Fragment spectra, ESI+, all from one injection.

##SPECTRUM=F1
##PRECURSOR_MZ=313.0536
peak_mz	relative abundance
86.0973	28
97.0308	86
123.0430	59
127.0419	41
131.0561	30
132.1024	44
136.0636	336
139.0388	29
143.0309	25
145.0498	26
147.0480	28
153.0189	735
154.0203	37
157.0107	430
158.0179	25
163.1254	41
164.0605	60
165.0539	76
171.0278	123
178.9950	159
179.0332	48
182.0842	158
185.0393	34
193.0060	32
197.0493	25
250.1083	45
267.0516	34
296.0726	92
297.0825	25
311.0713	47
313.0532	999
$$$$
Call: Tentative formulas, best first: C9H17N2O6S2+ (72% of fragment height). Retention time: 0.4 min.

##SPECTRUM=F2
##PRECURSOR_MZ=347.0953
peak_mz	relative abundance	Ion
97.0285	16
99.0449	14
109.0284	29	C6H5O2+
111.0065	24
111.0457	27
121.0256	16
123.0451	18
125.0233	22	C6H5O3+
127.0387	65	C6H7O3+
129.0204	25
138.9981	14
139.0379	60	C7H7O3+
143.0342	14
144.0677	17
151.0421	14
153.0186	495	C7H5O4+ loss of C5H15NaO6
154.0202	22
157.0109	36	C4H6NaO5+ loss of C8H14O5
157.0484	14
165.0536	14
171.0294	220	C7H7O5+ loss of C5H13NaO5
172.0317	24
175.0271	14
185.0437	62	C8H9O5+ loss of C4H11NaO5
187.1451	16
193.0968	14
199.0226	28
201.0741	95	C7H14NaO5+ loss of C5H6O5
231.0859	21	C10H15O6+ loss of C2H5NaO4
232.0729	18
283.0480	14
301.0532	119	C10H14NaO9+ loss of C2H6O
329.0840	50	C12H18NaO9+ loss of H2O
345.0764	38
347.0948	999	precursor
$$$$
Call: Best ion formula, uncertain: C12H20NaO10+. Estimated probability 0.63. Retention time: 0.5 min.

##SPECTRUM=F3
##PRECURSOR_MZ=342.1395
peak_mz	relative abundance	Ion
81.0319	52
85.0292	58	C4H5O2+
89.0245	111
97.0285	524	C5H5O2+
99.0082	55	C4H3O3+
99.0459	85
109.0285	449	C6H5O2+
110.0330	79
115.0408	30
117.0543	431	C5H9O3+
120.0815	220
125.0245	67
127.0391	999	C6H7O3+
128.0392	37
139.0350	33
143.0343	36
145.0511	410
153.0191	629	C7H5O4+ loss of C5H19NO6
163.0593	68	C6H11O5+ loss of C6H13NO5
166.0860	158	C9H12NO2+ loss of C3H12O8
168.0659	30
171.0290	267	C7H7O5+ loss of C5H17NO5
172.0320	38
173.0464	35
184.0722	55
197.0457	31
201.0721	43
215.0546	75	C9H11O6+ loss of C3H13NO4
229.0527	30
243.0507	40	C10H11O7+ loss of C2H13NO3
245.0508	36
261.0577	35
263.0135	35
271.0826	60	C12H15O7+ loss of H9NO3
279.0728	69
289.0918	31
$$$$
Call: Best ion formula, uncertain: C12H24NO10+. This scan alone may not settle the call. Estimated probability 0.77. Retention time: 0.5 min.

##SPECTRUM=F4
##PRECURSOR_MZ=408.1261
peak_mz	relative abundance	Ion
139.0361	23
153.0189	237	C7H5O4+
154.0250	32
197.0441	999	C9H9O5+
198.0483	128
349.0586	76
408.1242	35	precursor
$$$$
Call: Ion C19H22NO9+, likely [M]+ of C19H22NO9; structure open. Class: Depsides and depsidones. Estimated probability 0.85. Retention time: 0.9 min.
Ranked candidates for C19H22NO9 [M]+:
  C[N+](C)(C)CCOC(=O)c1cc(O)c(O)c(OC(=O)c2cc(O)c(O)c(O)c2)c1 (in silico), p=0.12
  C[N+](C)(C)CCOC(=O)c1cc(O)c(OC(=O)c2cc(O)c(O)c(O)c2)c(O)c1 (in silico), p=0.06
  other, p=0.82

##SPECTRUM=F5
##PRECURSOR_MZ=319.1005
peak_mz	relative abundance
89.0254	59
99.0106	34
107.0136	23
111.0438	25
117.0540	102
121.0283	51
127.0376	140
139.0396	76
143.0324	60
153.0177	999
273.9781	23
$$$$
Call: Low-mass fragments fit 139.0396 C7H7O3+, 117.0540 C5H9O3+. Retention time: 1.4 min.

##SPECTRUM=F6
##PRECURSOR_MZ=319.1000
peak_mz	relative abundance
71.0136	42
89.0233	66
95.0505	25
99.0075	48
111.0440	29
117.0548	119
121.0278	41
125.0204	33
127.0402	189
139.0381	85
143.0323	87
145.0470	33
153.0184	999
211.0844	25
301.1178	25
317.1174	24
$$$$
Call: Low-mass fragments fit 117.0548 C5H9O3+, 89.0233 C3H5O3+. Tentative formulas, best first: C11H20NaO9+ (76% of fragment height). Retention time: 1.4 min.

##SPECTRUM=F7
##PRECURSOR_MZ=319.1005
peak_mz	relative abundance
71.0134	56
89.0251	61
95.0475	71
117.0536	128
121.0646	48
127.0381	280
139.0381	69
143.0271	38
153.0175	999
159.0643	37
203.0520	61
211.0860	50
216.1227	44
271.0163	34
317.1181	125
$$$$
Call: Low-mass fragments fit 117.0536 C5H9O3+, 71.0134 C3H3O2+. Retention time: 1.6 min.

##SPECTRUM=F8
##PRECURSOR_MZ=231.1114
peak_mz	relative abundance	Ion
118.0658	63	C8H8N+ loss of C5H7NO2
130.0635	161
132.0782	20
141.0668	23
142.0632	26
143.0720	435	C10H9N+•
144.0776	129
146.0589	116
154.0647	124	C11H8N+ loss of C2H7NO2
155.0714	27
156.0791	88
157.0871	116
158.0954	999	C11H12N+ loss of C2H3NO2
159.0984	128
167.0723	49
168.0795	273
169.0852	32
170.0918	33
172.0758	26
188.0696	47	C11H10NO2+ loss of C2H5N
196.0753	36
214.0822	23
$$$$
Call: Best ion formula, uncertain: C13H15N2O2+. The call may need more than this one scan. Estimated probability 0.51. Retention time: 1.8 min.
Ranked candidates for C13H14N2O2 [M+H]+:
  Tetrahydroharman-3-carboxylic acid, CC1NC(C(=O)O)Cc2c1[nH]c1ccccc21, p=0.39
  other, p=0.61

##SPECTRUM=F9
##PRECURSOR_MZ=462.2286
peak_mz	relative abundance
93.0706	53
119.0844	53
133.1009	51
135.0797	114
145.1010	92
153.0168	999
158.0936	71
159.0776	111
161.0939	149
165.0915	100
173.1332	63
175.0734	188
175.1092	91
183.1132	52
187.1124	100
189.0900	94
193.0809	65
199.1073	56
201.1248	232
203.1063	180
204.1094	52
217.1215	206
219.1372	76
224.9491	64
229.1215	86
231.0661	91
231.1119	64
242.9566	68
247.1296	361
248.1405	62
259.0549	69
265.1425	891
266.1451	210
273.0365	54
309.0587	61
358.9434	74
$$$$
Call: Low-mass fragments fit 173.1332 C13H17+, 145.1010 C11H13+, 133.1009 C10H13+, 93.0706 C7H9+. Retention time: 2.0 min.

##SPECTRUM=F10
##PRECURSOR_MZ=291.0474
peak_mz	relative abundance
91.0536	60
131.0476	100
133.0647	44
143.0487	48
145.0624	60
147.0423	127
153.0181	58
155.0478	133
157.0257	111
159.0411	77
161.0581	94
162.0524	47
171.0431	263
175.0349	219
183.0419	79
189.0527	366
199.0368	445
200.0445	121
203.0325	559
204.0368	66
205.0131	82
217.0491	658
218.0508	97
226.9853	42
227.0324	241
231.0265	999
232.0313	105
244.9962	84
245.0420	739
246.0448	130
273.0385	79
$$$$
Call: Precursor loses CH2O2 to 245.0420, C2H4O2 to 231.0265. Tentative formulas, best first: C12H12NaO7+ (78% of fragment height). If right, neutral C12H12O7, [M+Na]+. Under C12H12NaO7+: fragments: 245.0420 C11H10NaO5+, 231.0265 C10H8NaO5+, 227.0324 C11H8NaO4+, 217.0491 C12H9O4+, 199.0368 C10H8NaO3+, 189.0527 C9H10NaO3+, 183.0419 C10H8NaO2+, 171.0431 C11H7O2+, 161.0581 C8H10NaO2+, 159.0411 C8H8NaO2+, 157.0257 C8H6NaO2+, 153.0181 C7H5O4+, 147.0423 C7H8NaO2+, 145.0624 C8H10NaO+, 143.0487 C10H7O+, 133.0647 C9H9O+, 131.0476 C7H8NaO+, 91.0536 C7H7+. Retention time: 2.0 min.

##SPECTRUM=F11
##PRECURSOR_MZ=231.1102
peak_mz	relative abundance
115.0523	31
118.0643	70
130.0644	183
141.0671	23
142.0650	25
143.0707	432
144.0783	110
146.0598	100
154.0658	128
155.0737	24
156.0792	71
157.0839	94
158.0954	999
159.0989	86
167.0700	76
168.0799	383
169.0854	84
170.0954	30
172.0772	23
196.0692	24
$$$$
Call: Low-mass fragments fit 130.0644 C9H8N+, 118.0643 C8H8N+. Commonly read as 130.0644 (indole methylene), though other structures fit. Retention time: 2.6 min.

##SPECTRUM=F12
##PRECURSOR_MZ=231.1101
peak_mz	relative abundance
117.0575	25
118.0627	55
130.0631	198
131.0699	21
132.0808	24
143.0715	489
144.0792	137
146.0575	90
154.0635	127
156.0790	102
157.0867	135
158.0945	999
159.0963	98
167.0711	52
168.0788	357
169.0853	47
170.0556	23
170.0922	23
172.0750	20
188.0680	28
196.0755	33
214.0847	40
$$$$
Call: Precursor loses C2H5NO2 to 156.0790. Low-mass fragments fit 157.0867 C8H13O3+. Retention time: 2.7 min.

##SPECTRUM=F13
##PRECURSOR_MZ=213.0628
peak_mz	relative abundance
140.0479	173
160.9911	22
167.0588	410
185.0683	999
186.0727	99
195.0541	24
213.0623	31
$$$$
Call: Precursor loses CO to 185.0683. Tentative formulas, best first: C6H14ClN2O4+ (83% of fragment height); C5H14N2O5P+ (77% of fragment height). Retention time: 2.9 min.

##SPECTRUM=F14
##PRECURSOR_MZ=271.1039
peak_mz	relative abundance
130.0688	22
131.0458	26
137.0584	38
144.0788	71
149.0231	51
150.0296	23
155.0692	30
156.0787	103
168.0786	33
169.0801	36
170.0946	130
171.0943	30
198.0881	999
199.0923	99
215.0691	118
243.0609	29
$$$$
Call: Tentative formulas, best first: C10H15N4O5+ (67% of fragment height). Retention time: 3.1 min.

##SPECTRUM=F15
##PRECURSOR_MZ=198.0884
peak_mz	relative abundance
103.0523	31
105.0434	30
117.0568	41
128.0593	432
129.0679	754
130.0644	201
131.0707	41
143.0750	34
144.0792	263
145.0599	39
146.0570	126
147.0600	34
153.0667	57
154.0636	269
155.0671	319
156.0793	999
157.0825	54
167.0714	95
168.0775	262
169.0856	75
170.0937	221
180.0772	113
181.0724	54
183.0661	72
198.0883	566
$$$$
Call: Precursor loses H2O to 180.0772, CO to 170.0937, CH2O to 168.0775. Low-mass fragments fit 130.0644 C9H8N+. Commonly read as 130.0644 (indole methylene), though other structures fit. Retention time: 3.2 min.

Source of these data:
Source given for the study: food metagenome
Mass spectrometer: maXis
Preparation in this study: Standard ethanol extraction; C18 reversed-phase UHPLC on a Bruker maXis Impact, positive-mode LC-MS/MS.
Material: sumac
Extract: ethanol
Method: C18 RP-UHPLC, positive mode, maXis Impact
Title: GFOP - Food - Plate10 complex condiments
